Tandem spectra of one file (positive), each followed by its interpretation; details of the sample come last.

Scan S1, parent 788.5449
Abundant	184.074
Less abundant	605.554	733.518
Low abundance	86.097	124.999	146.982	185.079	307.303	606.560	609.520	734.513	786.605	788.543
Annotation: Likely the lipid PS 36:2 (C42H78NO10P, [M+H]+). Retention time: 8.9 min.
Peak formulas, by exact mass: 788.543 precursor; 734.513 C42H73NO7P+ (3 H2O lost); 605.554 C39H73O4+

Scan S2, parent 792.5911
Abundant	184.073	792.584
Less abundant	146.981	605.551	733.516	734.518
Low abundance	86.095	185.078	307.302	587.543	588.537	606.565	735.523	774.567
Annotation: Ion formula probably C46H83NO7P+. This spectrum alone may not be enough to confirm it. Retention time: 8.2 min.
Peak formulas, by exact mass: 792.584 precursor; 733.516 C43H74O7P+ (C3H9N lost); 606.565 C42H72NO+; 605.551 C39H73O4+; 307.302 C21H39O+; 86.095 C5H12N+

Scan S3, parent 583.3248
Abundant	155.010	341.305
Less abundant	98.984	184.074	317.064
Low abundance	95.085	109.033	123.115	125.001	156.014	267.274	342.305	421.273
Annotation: Likely the lipid LPI 18:0 (C27H53O12P, [M+H-H2O]+). Retention time: 7.3 min.
Peak formulas, by exact mass: 421.273 C21H42O6P+; 341.305 C21H41O3+; 155.010 C3H8O5P+; 98.984 H4O4P+

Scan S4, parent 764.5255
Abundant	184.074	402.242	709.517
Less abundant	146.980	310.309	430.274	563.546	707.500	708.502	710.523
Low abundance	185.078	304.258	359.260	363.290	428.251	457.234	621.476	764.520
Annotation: Ion formula probably C43H75NO8P+. Retention time: 10.1 min.
Peak formulas, by exact mass: 764.520 precursor; 709.517 C41H74O7P+ (C2HNO lost); 707.500 C41H72O7P+ (C2H3NO lost); 457.234 C23H38O7P+; 430.274 C22H41NO5P+; 363.290 C23H39O3+; 310.309 C20H40NO+

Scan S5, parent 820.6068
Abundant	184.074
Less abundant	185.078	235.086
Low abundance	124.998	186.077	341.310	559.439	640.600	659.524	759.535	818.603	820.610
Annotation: Ion formula probably C44H87NO10P+. Class: Glycerophospholipids. A better scan would help confirm this. Retention time: 8.9 min.
Peak formulas, by exact mass: 659.524 C41H71O6+; 640.600 C43H78NO2+

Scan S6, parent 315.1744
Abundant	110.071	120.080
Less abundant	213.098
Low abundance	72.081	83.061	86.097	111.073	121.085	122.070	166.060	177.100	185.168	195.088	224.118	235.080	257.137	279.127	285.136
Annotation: Fragments with one fitting formula: 86.097 C5H12N+, 72.081 C4H10N+. No confident formula. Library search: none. Retention time: 3.5 min.

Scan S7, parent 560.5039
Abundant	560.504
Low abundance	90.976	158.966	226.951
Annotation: Ion formula probably C36H66NO3+. A better scan would help confirm this. Retention time: 11.3 min.

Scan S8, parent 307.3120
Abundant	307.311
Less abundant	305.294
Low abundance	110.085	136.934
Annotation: Ion formula probably C20H39N2+. Retention time: 7.5 min.

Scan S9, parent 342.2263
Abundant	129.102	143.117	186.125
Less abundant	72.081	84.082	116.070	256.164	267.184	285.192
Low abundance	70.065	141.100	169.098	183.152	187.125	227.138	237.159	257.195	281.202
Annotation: Ion formula probably C18H32NO5+. This spectrum alone may not be enough to confirm it. Retention time: 3.4 min.
Peak formulas, by exact mass: 116.070 C5H10NO2+; 84.082 C5H10N+; 72.081 C4H10N+; 70.065 C4H8N+

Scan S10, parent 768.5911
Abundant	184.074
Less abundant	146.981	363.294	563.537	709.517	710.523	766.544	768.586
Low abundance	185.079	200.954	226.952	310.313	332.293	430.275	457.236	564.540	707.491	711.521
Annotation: Mass differences fit C3H9N to 709.517. No confident formula. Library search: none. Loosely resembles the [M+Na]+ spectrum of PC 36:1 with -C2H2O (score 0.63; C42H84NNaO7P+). Retention time: 13.1 min.

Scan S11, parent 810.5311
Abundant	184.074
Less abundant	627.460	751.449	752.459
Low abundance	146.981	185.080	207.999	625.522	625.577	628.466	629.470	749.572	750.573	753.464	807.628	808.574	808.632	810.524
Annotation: Ion formula probably C42H78NNaO10P+. This ion alone may not settle the call. Retention time: 9.4 min.
Peak formulas, by exact mass: 810.524 precursor; 751.449 C39H69NaO10P+ (C3H9N lost)

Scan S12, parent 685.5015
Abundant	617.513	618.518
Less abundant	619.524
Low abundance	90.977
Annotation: Tentative formulas, best first: C46H69O2S+ 0.11. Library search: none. Retention time: 12.5 min.

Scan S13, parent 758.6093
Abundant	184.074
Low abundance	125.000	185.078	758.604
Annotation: Ion formula probably C43H85NO7P+. Class: Glycerophospholipids. Retention time: 9.9 min.

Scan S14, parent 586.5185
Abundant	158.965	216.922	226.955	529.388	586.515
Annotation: Ion formula probably C38H68NO3+. A better scan would help confirm this. Retention time: 11.4 min.

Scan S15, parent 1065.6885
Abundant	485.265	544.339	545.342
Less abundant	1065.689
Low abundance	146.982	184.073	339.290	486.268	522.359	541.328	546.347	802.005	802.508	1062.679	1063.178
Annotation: Ion formula probably C52H104N2NaO14P2+. This ion alone may not settle the call. Much of the strong signal is not assigned to this ion. Retention time: 7.1 min.

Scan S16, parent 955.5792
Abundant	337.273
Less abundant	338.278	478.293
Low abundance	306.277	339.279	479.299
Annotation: Ion formula probably C46H89N2O14P2+. Class: Glycerophospholipids. Retention time: 6.7 min.

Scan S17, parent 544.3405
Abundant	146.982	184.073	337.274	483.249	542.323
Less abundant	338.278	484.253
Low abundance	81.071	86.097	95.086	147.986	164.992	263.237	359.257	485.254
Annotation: Ion formula C28H51NO7P+; adduct and structure open. Much of the strong signal is not assigned to this ion. Retention time: 6.7 min.

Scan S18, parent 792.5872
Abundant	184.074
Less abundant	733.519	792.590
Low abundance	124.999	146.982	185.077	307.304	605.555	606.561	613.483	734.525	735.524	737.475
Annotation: No confident formula. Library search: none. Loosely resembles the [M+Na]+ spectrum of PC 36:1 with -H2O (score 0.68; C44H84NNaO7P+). Retention time: 9.8 min.

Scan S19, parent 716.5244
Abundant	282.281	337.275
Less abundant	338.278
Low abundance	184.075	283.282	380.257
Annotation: [M+H]+ of C39H74NO8P; a weak lead is CCCCCC=CCC=CCCCCCCCC(=O)OCC(O)COP(=O)(O)OCCNC(=O)CCCCCCCCCCCCCCC or something close to it. Class: Glycerophospholipids. Retention time: 9.9 min.
Possible structures for C39H74NO8P [M+H]+ (probability): 0.63 CCCCCC=CCC=CCCCCCCCC(=O)OCC(O)COP(=O)(O)OCCNC(=O)CCCCCCCCCCCCCCC; 0.05 CCCCCC=CCC=CCCCCCCCC(=O)OC(CO)COP(=O)(O)OC(CN)C(=O)CCCCCCCCCCCCCCC; 0.32 not listed
Peak formulas, by exact mass: 337.275 C21H37O3+; 282.281 C18H36NO+

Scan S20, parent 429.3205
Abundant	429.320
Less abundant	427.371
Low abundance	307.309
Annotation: Ion formula C24H45O6+; adduct and structure open. A better scan would help confirm this. Retention time: 7.8 min.

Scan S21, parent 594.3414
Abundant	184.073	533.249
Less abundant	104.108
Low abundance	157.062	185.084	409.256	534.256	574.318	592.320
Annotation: C28H53NO10P+; most likely C28H52NO10P as [M+H]+. No structure assigned. Retention time: 4.7 min.
Possible structures for C28H52NO10P [M+H]+ (probability): 0.07 CCCCCC(O)C=CC1C(O)CC(O)C1CC=CCCCC(=O)OC(CO)COP(=O)([O-])OCC[N+](C)(C)C (in silico); 0.03 CCCCCC(O)C=CC1C2CC(OO2)C1CCCCCCC(=O)OC(CO)COP(=O)([O-])OCC[N+](C)(C)C (in silico); 0.90 not listed
Peak formulas, by exact mass: 409.256 C23H37O6+; 157.062 C4H14O4P+; 104.108 C5H14NO+

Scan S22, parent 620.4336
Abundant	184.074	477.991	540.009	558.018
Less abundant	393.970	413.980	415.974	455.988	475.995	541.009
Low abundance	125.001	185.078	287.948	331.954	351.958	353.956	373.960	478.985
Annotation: C32H63NO8P+; most likely C32H62NO8P as [M+H]+. No structure assigned. Retention time: 8.1 min.

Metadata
Source given for the study: food metagenome
Instrument: maXis
Extract: ethanol
Material: food and beverage
Method: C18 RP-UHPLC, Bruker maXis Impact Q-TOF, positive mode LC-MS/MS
Dataset: Global Foodomics dataset 3500
